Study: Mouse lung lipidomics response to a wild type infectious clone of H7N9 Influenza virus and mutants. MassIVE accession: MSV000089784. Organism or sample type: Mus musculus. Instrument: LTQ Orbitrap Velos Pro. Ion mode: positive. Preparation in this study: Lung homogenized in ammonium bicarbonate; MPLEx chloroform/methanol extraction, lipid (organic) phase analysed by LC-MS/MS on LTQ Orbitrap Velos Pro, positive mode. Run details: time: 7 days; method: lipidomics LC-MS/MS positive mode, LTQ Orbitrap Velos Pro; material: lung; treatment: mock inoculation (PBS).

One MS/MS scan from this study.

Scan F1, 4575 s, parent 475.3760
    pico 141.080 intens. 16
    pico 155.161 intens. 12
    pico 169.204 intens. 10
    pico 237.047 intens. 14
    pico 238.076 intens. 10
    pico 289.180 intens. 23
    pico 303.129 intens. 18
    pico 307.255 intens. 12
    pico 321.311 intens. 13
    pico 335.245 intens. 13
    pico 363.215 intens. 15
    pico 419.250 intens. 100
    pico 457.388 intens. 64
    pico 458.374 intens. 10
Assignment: Tentative composition C30H51O4+. A better scan would help confirm this. Some main peaks are unassigned, so the spectrum may be mixed.
